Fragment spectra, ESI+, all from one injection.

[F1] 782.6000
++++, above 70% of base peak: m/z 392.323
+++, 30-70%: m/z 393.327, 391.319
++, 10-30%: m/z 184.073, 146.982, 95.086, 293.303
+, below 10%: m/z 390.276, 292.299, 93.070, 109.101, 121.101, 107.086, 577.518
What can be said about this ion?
By mass alone: 121.101 C9H13+, 109.101 C8H13+, 107.086 C8H11+, 95.086 C7H11+, 93.070 C7H9+. No formula scored well. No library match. RT 3628 s.

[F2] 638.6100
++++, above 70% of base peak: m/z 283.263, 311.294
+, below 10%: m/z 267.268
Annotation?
Candidate ion formulas, none certain: C40H80NO4+ (score 0.36, explains 94%). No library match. RT 3630 s.

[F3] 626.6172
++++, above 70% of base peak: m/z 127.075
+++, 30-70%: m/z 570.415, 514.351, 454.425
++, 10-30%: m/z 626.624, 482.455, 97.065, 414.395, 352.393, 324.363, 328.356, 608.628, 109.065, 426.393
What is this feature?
No formula scored well. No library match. RT 3635 s.

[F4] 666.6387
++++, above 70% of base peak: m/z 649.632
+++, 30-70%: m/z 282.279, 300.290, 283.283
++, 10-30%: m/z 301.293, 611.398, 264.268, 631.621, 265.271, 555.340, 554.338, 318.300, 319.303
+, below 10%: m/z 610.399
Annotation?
Composition C42H84NO4+; not identified further. RT 3642 s.

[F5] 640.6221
++++, above 70% of base peak: m/z 622.612 [C40H80NO3+ loss of H2O]
+++, 30-70%: m/z 300.290 [C18H38NO2+], 282.279 [C18H36NO+], 283.263 [C18H35O2+], 284.267, 312.298, 264.268 [C18H34N+], 311.295 [C20H39O2+], 356.389 [C23H50NO+]
++, 10-30%: m/z 318.300 [C18H40NO3+], 604.602 [C40H78NO2+ loss of 2 H2O], 340.357 [C22H46NO+], 265.253 [C18H33O+], 313.301
Which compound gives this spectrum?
Ion C40H82NO4+, likely [M+H]+ of C40H81NO4; structure open. Class: Sphingolipids. (p = 0.98). RT 3643 s.

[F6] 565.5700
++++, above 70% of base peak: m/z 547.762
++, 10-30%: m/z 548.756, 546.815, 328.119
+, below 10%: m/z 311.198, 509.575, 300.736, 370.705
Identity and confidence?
Composition C36H73N2O2+; not identified further. This scan alone may not settle the call. Some main peaks are unassigned, so the spectrum may be mixed. RT 3655 s.

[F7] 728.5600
++++, above 70% of base peak: m/z 339.289 [C21H39O3+]
++, 10-30%: m/z 365.305 [C23H41O3+], 390.276 [C20H41NO4P+]
+, below 10%: m/z 337.273 [C21H37O3+], 292.300 [C20H38N+], 95.086 [C7H11+], 109.101 [C8H13+], 121.101 [C9H13+], 135.117 [C10H15+], 97.101 [C7H13+], 265.252, 597.638
Which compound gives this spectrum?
Ion formula probably C41H79NO7P+. Class: Glycerophospholipids. (p = 0.64). RT 3659 s.

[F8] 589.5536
++++, above 70% of base peak: m/z 95.086 [C7H11+], 307.299 [C21H39O+], 121.101 [C9H13+], 109.101 [C8H13+]
+++, 30-70%: m/z 97.101 [C7H13+], 135.117 [C10H15+], 279.268 [C19H35O+], 250.253, 97.065 [C6H9O+], 123.117 [C9H15+], 107.086 [C8H11+], 93.070 [C7H9+], 533.449, 236.237
Best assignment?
Ion C39H73O3+, likely [M+H]+ of C39H72O3; structure open. (p = 0.87). RT 3671 s.

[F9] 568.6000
++++, above 70% of base peak: m/z 300.326 [C19H42NO+], 568.602 [C37H78NO2+ (precursor)]
+++, 30-70%: m/z 267.268 [C18H35O+], 268.272
++, 10-30%: m/z 296.331 [C20H42N+], 284.295 [C18H38NO+], 312.326 [C20H42NO+]
+, below 10%: m/z 97.101 [C7H13+], 550.597, 269.275, 95.086 [C7H11+], 111.117 [C8H15+], 282.316 [C19H40N+], 311.314
Annotation?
Ion formula probably C37H78NO2+. This scan alone may not settle the call. (p = 0.51). RT 3672 s.

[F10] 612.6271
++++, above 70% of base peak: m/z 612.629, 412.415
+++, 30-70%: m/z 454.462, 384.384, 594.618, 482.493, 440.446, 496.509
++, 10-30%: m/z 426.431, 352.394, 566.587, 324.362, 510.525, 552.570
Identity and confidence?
Losses from the precursor: H2O to 594.618, C2H6O to 566.587. Candidate ion formulas, none certain: C39H82NO3+ (score 0.90, explains 100%). The first would be C39H81NO3 as [M+H]+. Assuming C39H82NO3+: main product ions: 594.618 C39H80NO2+, 566.587 C37H76NO2+, 552.570 C36H74NO2+, 510.525 C33H68NO2+, 496.509 C32H66NO2+, 482.493 C31H64NO2+, 454.462 C29H60NO2+, 440.446 C28H58NO2+, 426.431 C27H56NO2+, 412.415 C26H54NO2+, 384.384 C24H50NO2+, 352.394 C24H50N+, 324.362 C22H46N+. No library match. RT 3677 s.

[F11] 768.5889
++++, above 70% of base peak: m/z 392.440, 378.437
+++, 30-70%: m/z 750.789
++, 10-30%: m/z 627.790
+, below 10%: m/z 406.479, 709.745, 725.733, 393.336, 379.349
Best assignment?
Tentatively the lipid PC 36:2 (C44H84NO8P, [M+H-H2O]+). Some main peaks are unassigned, so the spectrum may be mixed. RT 3691 s.

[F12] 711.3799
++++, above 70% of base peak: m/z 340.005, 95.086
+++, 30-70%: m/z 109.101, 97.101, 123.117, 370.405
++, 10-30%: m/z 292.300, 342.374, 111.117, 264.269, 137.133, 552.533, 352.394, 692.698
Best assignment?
By mass alone: 137.133 C10H17+, 123.117 C9H15+, 111.117 C8H15+, 109.101 C8H13+, 97.101 C7H13+, 95.086 C7H11+. No formula scored well. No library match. RT 3691 s.

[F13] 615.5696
++++, above 70% of base peak: m/z 95.086 [C7H11+], 442.453 [C32H58+•], 264.268, 109.101 [C8H13+], 596.627
+++, 30-70%: m/z 279.268 [C19H35O+], 441.451, 121.101 [C9H13+], 97.101 [C7H13+], 135.117 [C10H15+], 123.117 [C9H15+], 484.499 [C35H64+•], 265.271, 413.418
Which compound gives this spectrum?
Ion formula probably C41H75O3+. (p = 0.51). RT 3694 s.
Ranked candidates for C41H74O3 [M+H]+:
- CCCCCC=CCC=CCCCCCCCCC1(CCCCCCCCC=CCC=CCCCCC)OCC(CCO)O1: 0.38
- none of these: 0.62

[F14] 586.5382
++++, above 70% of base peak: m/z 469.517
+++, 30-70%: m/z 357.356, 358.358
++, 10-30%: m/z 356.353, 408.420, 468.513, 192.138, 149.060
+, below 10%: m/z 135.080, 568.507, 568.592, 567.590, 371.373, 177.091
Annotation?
Ion formula probably C35H72NO5+. RT 3696 s.

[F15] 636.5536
++++, above 70% of base peak: m/z 281.247 [C18H33O2+], 618.618, 311.294 [C20H39O2+], 267.268 [C18H35O+], 323.331 [C22H43O+]
+++, 30-70%: m/z 352.393 [C24H50N+], 337.310 [C22H41O2+], 324.362 [C22H46N+], 296.331 [C20H42N+]
++, 10-30%: m/z 313.274 [C19H37O3+], 95.085 [C7H11+], 109.101 [C8H13+], 284.293 [C18H38NO+], 97.101 [C7H13+]
Best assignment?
Ion formula probably C39H74NO5+. (p = 0.58). RT 3696 s.

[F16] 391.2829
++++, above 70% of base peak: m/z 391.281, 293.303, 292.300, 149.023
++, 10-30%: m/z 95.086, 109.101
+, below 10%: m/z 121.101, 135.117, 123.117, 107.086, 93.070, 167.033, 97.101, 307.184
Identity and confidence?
By mass alone: 135.117 C10H15+, 123.117 C9H15+, 121.101 C9H13+, 109.101 C8H13+, 107.086 C8H11+, 95.086 C7H11+, 93.070 C7H9+. No formula scored well. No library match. RT 3697 s.

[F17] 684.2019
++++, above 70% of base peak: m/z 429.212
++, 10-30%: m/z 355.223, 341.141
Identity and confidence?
Reads as siloxane background ion. This scan alone may not settle the call. (p = 0.93). RT 3699 s.

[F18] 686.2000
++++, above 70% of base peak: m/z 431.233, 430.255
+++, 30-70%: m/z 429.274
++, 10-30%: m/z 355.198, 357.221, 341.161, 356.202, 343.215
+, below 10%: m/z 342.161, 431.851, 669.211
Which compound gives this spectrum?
Reads as siloxane background ion. This scan alone may not settle the call. (p = 0.93). RT 3700 s.

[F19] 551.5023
++++, above 70% of base peak: m/z 95.086 [C7H11+]
+++, 30-70%: m/z 109.101 [C8H13+], 123.117 [C9H15+]
++, 10-30%: m/z 97.101 [C7H13+], 551.503 [C35H67O4+ (precursor)], 239.237 [C16H31O+], 137.133 [C10H17+]
+, below 10%: m/z 495.264, 111.117 [C8H15+], 151.148 [C11H19+], 439.204, 221.226
What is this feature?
Composition C35H67O4+; not identified further. Class: Glycerolipids. (p = 1.00). RT 3700 s.

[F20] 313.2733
++++, above 70% of base peak: m/z 313.274 [C19H37O3+ (precursor)]
++, 10-30%: m/z 95.086 [C7H11+], 257.247 [C16H33O2+ loss of C3H4O], 109.101 [C8H13+]
+, below 10%: m/z 123.117 [C9H15+], 239.237 [C16H31O+ loss of C3H6O2], 97.101 [C7H13+], 103.075 [C5H11O2+], 137.133 [C10H17+], 111.117 [C8H15+], 151.148 [C11H19+], 117.091 [C6H13O2+], 221.226 [C16H29+ loss of C3H8O3], 125.132 [C9H17+]
Identity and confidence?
Likely the lipid MG 16:0 (C19H38O4, [M+H-H2O]+). (p = 0.74). RT 3702 s.

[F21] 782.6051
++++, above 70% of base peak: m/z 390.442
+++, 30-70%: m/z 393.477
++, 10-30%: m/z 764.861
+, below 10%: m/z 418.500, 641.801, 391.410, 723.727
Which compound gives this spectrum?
Ion formula probably C45H85NO7P+. Some main peaks are unassigned, so the spectrum may be mixed. RT 3703 s.

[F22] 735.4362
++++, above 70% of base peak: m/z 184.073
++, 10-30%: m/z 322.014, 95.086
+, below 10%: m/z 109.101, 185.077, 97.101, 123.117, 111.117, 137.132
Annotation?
By mass alone: 123.117 C9H15+, 111.117 C8H15+, 109.101 C8H13+, 97.101 C7H13+, 95.086 C7H11+. No formula scored well. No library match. RT 3704 s.

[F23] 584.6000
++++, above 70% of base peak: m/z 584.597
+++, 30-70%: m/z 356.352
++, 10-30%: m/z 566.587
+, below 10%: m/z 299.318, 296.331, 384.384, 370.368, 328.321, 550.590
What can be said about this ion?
Candidate ion formulas, none certain: C37H78NO3+ (score 0.71, explains 92%). The first would be C37H77NO3 as [M+H]+. Assuming C37H78NO3+: peaks explained: 566.587 C37H76NO2+, 384.384 C24H50NO2+, 370.368 C23H48NO2+, 356.352 C22H46NO2+, 296.331 C20H42N+. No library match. RT 3705 s.

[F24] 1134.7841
++++, above 70% of base peak: m/z 264.269 [C18H34N+]
++, 10-30%: m/z 630.618 [C42H80NO2+], 252.268 [C17H34N+], 632.634 [C42H82NO2+], 282.280 [C18H36NO+]
+, below 10%: m/z 648.630 [C42H82NO3+], 618.618, 384.384 [C24H50NO2+], 121.101
Best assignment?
Tentatively iGb3Cer d18:1/24:1, CCCCCCCCC=CCCCCCCCCCCCCCC(=O)NC(COC1OC(CO)C(OC2OC(CO)C(O)C(OC3OC(CO)C(O)C(O)C3O)C2O)C(O)C1O)C(O)C=CCCCCCCCCCCCCC or a related isomer (C60H111NO18, [M+H]+). Class: Sphingolipids. (p = 0.53). RT 3706 s.
Ranked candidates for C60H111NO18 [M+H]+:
- CCCCCCCCC=CCCCCCCCCCCCCCC(=O)NC(COC1OC(CO)C(OC2OC(CO)C(OC3OC(CO)C(O)C(O)C3O)C(O)C2O)C(O)C1O)C(O)C=CCCCCCCCCCCCCC: 0.30
- iGb3Cer d18:1/24:1, CCCCCCCCC=CCCCCCCCCCCCCCC(=O)NC(COC1OC(CO)C(OC2OC(CO)C(O)C(OC3OC(CO)C(O)C(O)C3O)C2O)C(O)C1O)C(O)C=CCCCCCCCCCCCCC: 0.22
- none of these: 0.48

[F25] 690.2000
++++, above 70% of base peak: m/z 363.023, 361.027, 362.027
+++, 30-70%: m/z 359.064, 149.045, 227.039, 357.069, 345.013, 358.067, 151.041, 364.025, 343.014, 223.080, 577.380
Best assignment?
Candidate ion formulas, none certain: C32H36NO16+ (score 0.18, explains 92%). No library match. RT 3707 s.

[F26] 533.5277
++++, above 70% of base peak: m/z 109.101 [C8H13+], 123.117 [C9H15+], 113.060 [C6H9O2+], 137.132 [C10H17+]
+++, 30-70%: m/z 533.531 [C36H69O2+ (precursor)], 95.086 [C7H11+], 151.148 [C11H19+], 97.101 [C7H13+], 155.107 [C9H15O2+], 137.096 [C9H13O+], 165.164 [C12H21+], 111.117 [C8H15+]
++, 10-30%: m/z 127.075 [C7H11O2+], 123.080 [C8H11O+]
What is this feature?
Ion C36H69O2+, likely [M+H]+ of C36H68O2; structure open. (p = 0.89). RT 3707 s.

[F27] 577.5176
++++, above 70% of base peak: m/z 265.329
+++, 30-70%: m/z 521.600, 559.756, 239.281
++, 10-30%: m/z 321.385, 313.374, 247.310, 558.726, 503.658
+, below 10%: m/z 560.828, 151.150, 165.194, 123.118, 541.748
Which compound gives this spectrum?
Composition C37H69O4+; not identified further. This scan alone may not settle the call. RT 3709 s.

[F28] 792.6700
++++, above 70% of base peak: m/z 264.269 [C18H34N+]
++, 10-30%: m/z 282.279 [C18H36NO+], 252.269 [C17H34N+]
+, below 10%: m/z 614.624 [C42H80NO+], 292.300 [C20H38N+], 630.618
Which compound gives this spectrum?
Likely the lipid HexCer 42:2;O2 (C48H91NO8, [M+H-H2O]+). (p = 0.82). RT 3712 s.

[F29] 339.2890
++++, above 70% of base peak: m/z 339.290 [C21H39O3+ (precursor)]
++, 10-30%: m/z 95.086 [C7H11+], 97.101 [C7H13+], 121.101 [C9H13+], 135.117 [C10H15+], 109.101 [C8H13+]
+, below 10%: m/z 149.132 [C11H17+], 265.252 [C18H33O+ loss of C3H6O2], 111.117 [C8H15+], 107.086 [C8H11+], 123.117 [C9H15+], 247.242 [C18H31+ loss of C3H8O3], 93.070 [C7H9+], 163.148 [C12H19+]
What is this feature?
Ion C21H39O3+, likely [M+H-H2O]+ of C21H40O4; structure open. (p = 0.84). RT 3713 s.

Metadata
Source: Homo sapiens
Mass spectrometer: LTQ Orbitrap Velos
Method: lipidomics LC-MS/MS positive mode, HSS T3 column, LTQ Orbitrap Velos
Treatment: mock infection
Material: primary human airway epithelial cells
Time: 12 h
Title: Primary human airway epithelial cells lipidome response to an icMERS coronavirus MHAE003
